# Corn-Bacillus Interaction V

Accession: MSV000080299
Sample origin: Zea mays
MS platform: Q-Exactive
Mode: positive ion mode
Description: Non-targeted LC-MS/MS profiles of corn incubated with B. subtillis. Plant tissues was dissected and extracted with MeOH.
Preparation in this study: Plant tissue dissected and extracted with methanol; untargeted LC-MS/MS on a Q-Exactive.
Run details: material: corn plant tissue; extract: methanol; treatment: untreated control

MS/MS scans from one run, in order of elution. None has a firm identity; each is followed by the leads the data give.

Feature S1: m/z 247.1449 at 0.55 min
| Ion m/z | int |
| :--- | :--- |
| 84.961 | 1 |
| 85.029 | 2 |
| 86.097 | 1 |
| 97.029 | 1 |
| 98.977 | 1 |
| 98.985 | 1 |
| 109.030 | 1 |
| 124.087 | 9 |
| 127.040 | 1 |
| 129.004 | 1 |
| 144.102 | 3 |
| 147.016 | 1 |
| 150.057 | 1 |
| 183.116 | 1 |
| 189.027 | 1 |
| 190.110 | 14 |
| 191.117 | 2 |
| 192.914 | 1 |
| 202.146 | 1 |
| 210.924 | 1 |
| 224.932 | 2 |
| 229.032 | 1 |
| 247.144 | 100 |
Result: By mass alone: 124.087 C6H10N3+. No formula scored well. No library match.

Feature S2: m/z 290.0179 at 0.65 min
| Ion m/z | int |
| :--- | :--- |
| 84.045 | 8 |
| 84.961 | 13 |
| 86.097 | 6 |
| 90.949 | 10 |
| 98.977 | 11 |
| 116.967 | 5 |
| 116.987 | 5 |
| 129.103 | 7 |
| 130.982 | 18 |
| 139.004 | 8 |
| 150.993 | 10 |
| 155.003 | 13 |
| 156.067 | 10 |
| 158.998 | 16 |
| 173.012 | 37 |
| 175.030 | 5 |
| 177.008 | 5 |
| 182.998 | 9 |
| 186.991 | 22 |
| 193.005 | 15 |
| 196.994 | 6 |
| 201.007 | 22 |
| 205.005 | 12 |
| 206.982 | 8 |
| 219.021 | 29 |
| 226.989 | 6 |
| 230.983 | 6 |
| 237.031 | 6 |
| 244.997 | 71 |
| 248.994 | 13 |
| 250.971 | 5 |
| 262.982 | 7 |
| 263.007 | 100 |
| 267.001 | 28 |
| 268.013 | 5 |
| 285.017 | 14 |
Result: Mass differences fit HCN to 263.007, CH3NO to 244.997. By mass alone: 84.045 C4H6NO+. No formula scored well. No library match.

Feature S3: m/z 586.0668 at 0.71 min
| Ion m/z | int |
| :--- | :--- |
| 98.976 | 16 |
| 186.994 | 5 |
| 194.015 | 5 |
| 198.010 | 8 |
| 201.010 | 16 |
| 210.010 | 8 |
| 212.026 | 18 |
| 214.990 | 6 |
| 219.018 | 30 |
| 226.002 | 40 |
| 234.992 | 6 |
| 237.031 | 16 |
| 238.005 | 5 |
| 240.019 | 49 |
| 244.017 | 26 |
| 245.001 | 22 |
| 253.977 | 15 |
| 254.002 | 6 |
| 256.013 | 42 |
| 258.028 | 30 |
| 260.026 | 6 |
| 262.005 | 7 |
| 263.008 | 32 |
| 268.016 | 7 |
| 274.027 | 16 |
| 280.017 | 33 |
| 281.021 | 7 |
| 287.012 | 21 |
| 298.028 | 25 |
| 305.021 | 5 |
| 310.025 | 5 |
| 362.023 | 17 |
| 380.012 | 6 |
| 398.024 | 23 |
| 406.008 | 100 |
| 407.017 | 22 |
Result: No formula scored well. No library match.

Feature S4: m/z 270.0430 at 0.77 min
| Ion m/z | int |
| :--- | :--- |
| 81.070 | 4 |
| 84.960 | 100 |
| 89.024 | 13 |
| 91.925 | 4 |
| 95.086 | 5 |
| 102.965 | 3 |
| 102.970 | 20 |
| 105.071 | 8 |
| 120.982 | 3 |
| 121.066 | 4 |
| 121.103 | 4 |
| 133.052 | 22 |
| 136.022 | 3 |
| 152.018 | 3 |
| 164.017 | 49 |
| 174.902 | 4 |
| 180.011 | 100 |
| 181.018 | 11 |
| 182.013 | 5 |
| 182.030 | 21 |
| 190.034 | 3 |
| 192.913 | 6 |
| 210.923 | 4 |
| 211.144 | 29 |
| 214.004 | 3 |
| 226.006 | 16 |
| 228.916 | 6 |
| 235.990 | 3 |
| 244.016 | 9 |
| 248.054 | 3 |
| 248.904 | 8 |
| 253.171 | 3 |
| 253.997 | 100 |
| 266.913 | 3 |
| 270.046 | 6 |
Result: Probably not a sample metabolite as such: calcium adduct ion, CaC5H16N3O5S+.

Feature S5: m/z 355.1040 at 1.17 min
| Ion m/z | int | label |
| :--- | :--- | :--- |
| 135.046 | 5 |  |
| 145.029 | 8 | C9H5O2+ |
| 147.044 | 14 | C9H7O2+ |
| 163.039 | 100 | C9H7O3+ |
| 164.043 | 11 |  |
| 219.018 | 9 |  |
| 237.028 | 9 |  |
| 329.054 | 7 |  |
Result: [M+H]+ of C16H18O9; best candidate, uncertain: Chlorogenic Acid, O=C(C=Cc1ccc(O)c(O)c1)OC1CC(O)(C(=O)O)CC(O)C1O.
Ranked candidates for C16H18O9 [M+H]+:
- Chlorogenic Acid, O=C(C=Cc1ccc(O)c(O)c1)OC1CC(O)(C(=O)O)CC(O)C1O 0.55
- Cryptochlorogenic acid, O=C(C=Cc1ccc(O)c(O)c1)OC1C(O)CC(O)(C(=O)O)CC1O 0.05
- 1-Caffeoylquinic acid, O=C(C=Cc1ccc(O)c(O)c1)OC1(C(=O)O)CC(O)C(O)C(O)C1 0.04
- none of these 0.36

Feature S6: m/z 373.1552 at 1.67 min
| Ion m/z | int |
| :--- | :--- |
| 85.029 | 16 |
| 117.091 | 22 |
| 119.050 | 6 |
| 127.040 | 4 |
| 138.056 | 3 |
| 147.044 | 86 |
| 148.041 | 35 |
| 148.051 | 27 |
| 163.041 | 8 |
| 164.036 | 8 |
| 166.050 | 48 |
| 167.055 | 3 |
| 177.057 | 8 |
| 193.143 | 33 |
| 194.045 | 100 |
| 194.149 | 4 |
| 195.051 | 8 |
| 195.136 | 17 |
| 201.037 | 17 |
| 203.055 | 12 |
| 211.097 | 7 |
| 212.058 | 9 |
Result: By mass alone: 117.091 C6H13O2+, 85.029 C4H5O2+. No formula scored well. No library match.

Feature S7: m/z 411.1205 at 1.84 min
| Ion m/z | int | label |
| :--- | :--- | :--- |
| 85.029 | 4 |  |
| 147.046 | 4 |  |
| 158.998 | 4 |  |
| 171.086 | 3 |  |
| 185.044 | 5 | C8H9O5+ |
| 203.052 | 34 |  |
| 213.126 | 5 | C13H18NaO+ |
| 215.129 | 3 |  |
| 221.016 | 4 |  |
| 231.102 | 5 |  |
| 239.027 | 5 |  |
| 249.110 | 100 | C12H18NaO4+ |
| 250.117 | 15 |  |
| 251.093 | 5 |  |
| 295.168 | 6 |  |
Result: Ion formula probably C16H24N2NaO7S+. Another ion of the same compound would help confirm this.

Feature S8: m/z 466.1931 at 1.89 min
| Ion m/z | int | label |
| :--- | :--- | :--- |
| 102.092 | 11 |  |
| 111.045 | 9 |  |
| 113.097 | 12 |  |
| 127.040 | 7 |  |
| 137.025 | 10 |  |
| 138.056 | 7 |  |
| 139.039 | 100 | C7H7O3+ |
| 140.044 | 9 |  |
| 145.063 | 9 |  |
| 147.044 | 16 | C9H7O2+ |
| 166.050 | 34 | C8H8NO3+ |
| 194.046 | 4 |  |
| 226.071 | 15 | C10H12NO5+ |
| 229.159 | 11 | C16H21O+ |
| 385.276 | 10 |  |
Result: Ion formula probably C19H32NO12+.

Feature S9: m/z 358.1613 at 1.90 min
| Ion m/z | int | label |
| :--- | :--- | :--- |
| 84.045 | 10 | C4H6NO+ |
| 84.082 | 5 |  |
| 85.029 | 7 | C4H5O2+ |
| 86.097 | 100 | C5H12N+ |
| 89.061 | 7 | C4H9O2+ |
| 97.029 | 6 |  |
| 103.040 | 15 | C4H7O3+ |
| 116.072 | 5 |  |
| 127.040 | 7 | C6H7O3+ |
| 132.104 | 24 |  |
| 143.119 | 6 |  |
| 147.044 | 32 | C9H7O2+ |
| 150.057 | 28 |  |
| 163.039 | 54 | C9H7O3+ |
| 177.058 | 10 | C13H7N+• |
| 178.050 | 99 | C9H8NO3+ |
| 179.055 | 9 |  |
| 180.031 | 6 |  |
| 181.052 | 28 | C12H7NO+• |
| 196.062 | 7 |  |
| 197.080 | 11 | C8H11N3O3+• |
| 197.771 | 4 |  |
| 224.942 | 5 |  |
| 244.132 | 5 |  |
Result: Ion C15H24N3O7+, likely [M+H]+ of C15H23N3O7; structure open. A better scan would help confirm this.
Ranked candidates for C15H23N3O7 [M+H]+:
- CCC(C)C(NC(=O)C(CC(=O)O)NC(=O)C1CCC(=O)N1)C(=O)O (in silico) 0.12
- none of these 0.88

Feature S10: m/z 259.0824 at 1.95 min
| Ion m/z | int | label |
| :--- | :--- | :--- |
| 98.975 | 8 |  |
| 116.986 | 4 |  |
| 150.055 | 4 | C8H8NO2+ |
| 158.997 | 15 |  |
| 170.074 | 1 |  |
| 177.007 | 10 |  |
| 178.050 | 36 | C9H8NO3+ (loss of C3H3N3) |
| 179.053 | 4 |  |
| 188.082 | 13 | C10H10N3O+ (loss of C2HNO2) |
| 189.088 | 2 |  |
| 208.041 | 4 |  |
| 214.064 | 1 |  |
| 216.077 | 2 | C11H10N3O2+ (loss of HNCO) |
| 217.050 | 1 |  |
| 232.072 | 13 | C11H10N3O3+ (loss of HCN) |
| 233.078 | 2 |  |
| 234.091 | 1 |  |
| 259.082 | 100 | C12H11N4O3+ precursor |
Result: Ion C12H11N4O3+, likely [M+H]+ of C12H10N4O3; structure open. Class: Pteridines and derivatives. A better scan would help confirm this.
Ranked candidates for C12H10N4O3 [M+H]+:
- 8-methoxy-7-methyl-1H-benzo[g]pteridine-2,4-dione, COc1cc2nc3[nH]c(=O)[nH]c(=O)c3nc2cc1C 0.09
- 11-hydroxylumichrome, Cc1cc2nc3[nH]c(=O)[nH]c(=O)c3nc2cc1CO 0.06
- none of these 0.85

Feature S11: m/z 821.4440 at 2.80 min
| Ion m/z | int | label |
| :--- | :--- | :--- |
| 81.034 | 8 | C5H5O+ |
| 127.088 | 25 |  |
| 142.055 | 5 |  |
| 155.084 | 18 |  |
| 166.052 | 9 |  |
| 169.136 | 100 |  |
| 170.139 | 8 |  |
| 193.124 | 11 |  |
| 194.047 | 10 |  |
| 197.115 | 5 | C7H13N6O+ |
| 197.132 | 28 | C15H17+ |
| 215.139 | 98 | C10H19N2O3+ |
| 216.147 | 6 | C8H18N5O2+ |
| 267.163 | 7 |  |
| 268.136 | 5 |  |
| 272.166 | 26 | C17H22NO2+ |
| 285.172 | 7 | C16H21N4O+ |
| 338.135 | 46 |  |
| 385.252 | 19 |  |
| 409.217 | 26 |  |
| 410.216 | 6 |  |
| 437.203 | 50 |  |
| 438.217 | 10 |  |
| 574.082 | 5 |  |
| 581.376 | 9 |  |
Result: Ion C38H61N8O12+, likely [M+H]+ of C38H60N8O12; structure open. Class: Polypeptides.
Ranked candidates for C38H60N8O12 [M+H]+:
- CC(C)CC(NC(=O)C(NC(=O)C1CCCN1C(=O)C(CCC(=O)O)NC(=O)C1CCC(=O)N1)C(C)C)C(=O)NCC(=O)N1CCCC1C(=O)NC(C(=O)O)C(C)C (in silico) 0.17
- none of these 0.83

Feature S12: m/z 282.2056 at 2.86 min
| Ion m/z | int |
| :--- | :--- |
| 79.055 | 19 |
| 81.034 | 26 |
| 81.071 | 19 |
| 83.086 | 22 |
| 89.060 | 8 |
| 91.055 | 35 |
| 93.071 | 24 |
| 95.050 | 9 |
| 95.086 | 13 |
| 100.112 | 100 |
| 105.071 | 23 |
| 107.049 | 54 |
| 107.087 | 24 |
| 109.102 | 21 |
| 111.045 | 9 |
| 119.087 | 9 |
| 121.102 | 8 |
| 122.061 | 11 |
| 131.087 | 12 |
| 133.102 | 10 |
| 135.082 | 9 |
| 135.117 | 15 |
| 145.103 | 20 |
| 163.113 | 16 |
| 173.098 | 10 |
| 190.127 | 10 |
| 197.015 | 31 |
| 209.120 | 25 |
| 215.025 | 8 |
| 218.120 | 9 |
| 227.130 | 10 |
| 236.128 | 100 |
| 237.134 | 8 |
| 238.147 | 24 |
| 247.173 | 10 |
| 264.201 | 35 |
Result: By mass alone: 135.117 C10H15+, 121.102 C9H13+, 107.049 C7H7O+, 100.112 C6H14N+, 95.086 C7H11+, 95.050 C6H7O+, 89.060 C4H9O2+, 83.086 C6H11+, 81.034 C5H5O+, 79.055 C6H7+. No formula scored well. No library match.

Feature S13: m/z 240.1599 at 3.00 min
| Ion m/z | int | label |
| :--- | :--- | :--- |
| 81.071 | 7 | C6H9+ |
| 86.061 | 3 |  |
| 91.055 | 3 |  |
| 93.071 | 5 | C7H9+ |
| 95.050 | 6 | C6H7O+ |
| 96.081 | 13 | C6H10N+ |
| 98.097 | 3 |  |
| 103.075 | 11 | C5H11O2+ |
| 107.087 | 6 | C8H11+ |
| 109.102 | 6 |  |
| 121.103 | 7 |  |
| 122.061 | 7 |  |
| 123.082 | 3 |  |
| 124.076 | 49 | C7H10NO+ |
| 133.102 | 5 | C10H13+ |
| 135.119 | 9 |  |
| 140.072 | 7 |  |
| 145.103 | 5 |  |
| 150.129 | 3 |  |
| 153.080 | 9 |  |
| 163.114 | 8 |  |
| 193.124 | 3 |  |
| 194.157 | 9 |  |
| 204.141 | 9 |  |
| 205.125 | 3 |  |
| 209.118 | 12 | C12H17O3+ (loss of CH5N) |
| 222.149 | 100 | C13H20NO2+ (loss of H2O) |
| 223.134 | 4 |  |
| 223.156 | 19 |  |
Result: Ion C13H22NO3+, likely [M+H]+ of C13H21NO3; structure open.

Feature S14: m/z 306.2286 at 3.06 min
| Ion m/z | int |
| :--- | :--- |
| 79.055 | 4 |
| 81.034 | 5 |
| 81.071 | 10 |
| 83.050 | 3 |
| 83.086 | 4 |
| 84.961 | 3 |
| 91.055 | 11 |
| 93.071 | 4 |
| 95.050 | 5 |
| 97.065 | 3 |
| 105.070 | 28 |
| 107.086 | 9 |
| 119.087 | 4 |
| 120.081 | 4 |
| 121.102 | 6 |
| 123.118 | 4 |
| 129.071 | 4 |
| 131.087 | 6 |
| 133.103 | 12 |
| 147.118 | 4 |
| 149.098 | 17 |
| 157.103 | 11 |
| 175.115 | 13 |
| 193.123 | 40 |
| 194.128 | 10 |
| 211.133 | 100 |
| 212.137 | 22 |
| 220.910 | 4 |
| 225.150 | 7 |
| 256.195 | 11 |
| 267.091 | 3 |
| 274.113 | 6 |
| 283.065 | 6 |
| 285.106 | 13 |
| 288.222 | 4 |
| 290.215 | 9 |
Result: Candidate ion formulas, none certain: C15H32NO5+, score 0.67. Under C15H32NO5+: peaks explained: 211.133 C12H19O3+, 193.123 C12H17O2+, 147.118 C11H15+, 120.081 C8H10N+, 107.086 C8H11+, 105.070 C8H9+, 95.050 C6H7O+, 93.071 C7H9+, 91.055 C7H7+, 81.071 C6H9+, 81.034 C5H5O+. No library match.

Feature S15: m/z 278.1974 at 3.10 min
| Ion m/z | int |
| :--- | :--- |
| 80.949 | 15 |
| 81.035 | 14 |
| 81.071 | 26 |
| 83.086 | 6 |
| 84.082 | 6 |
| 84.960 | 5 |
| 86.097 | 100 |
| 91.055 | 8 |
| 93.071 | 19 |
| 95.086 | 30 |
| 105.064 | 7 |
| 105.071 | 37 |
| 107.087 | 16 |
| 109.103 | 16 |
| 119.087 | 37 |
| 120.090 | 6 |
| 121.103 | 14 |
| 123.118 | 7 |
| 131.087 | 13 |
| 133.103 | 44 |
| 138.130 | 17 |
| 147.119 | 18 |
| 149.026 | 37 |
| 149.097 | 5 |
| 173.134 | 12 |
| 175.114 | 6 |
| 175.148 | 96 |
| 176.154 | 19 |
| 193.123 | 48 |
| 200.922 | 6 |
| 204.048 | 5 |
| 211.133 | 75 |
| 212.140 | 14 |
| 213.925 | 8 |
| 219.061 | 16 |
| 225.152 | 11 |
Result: Ion formula probably C13H28NO5+. Another ion of the same compound would help confirm this.

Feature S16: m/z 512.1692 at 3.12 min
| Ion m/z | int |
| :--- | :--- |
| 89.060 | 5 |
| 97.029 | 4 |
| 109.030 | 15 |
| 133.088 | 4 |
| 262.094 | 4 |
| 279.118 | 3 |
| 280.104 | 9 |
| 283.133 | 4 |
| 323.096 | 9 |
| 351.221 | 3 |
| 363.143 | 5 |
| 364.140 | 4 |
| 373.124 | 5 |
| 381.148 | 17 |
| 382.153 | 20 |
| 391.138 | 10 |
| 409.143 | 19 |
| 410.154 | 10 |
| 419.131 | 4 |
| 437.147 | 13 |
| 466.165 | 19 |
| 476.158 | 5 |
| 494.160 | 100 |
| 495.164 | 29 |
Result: Mass differences fit H2O to 494.160, CH2O2 to 466.165. By mass alone: 89.060 C4H9O2+. No formula scored well. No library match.
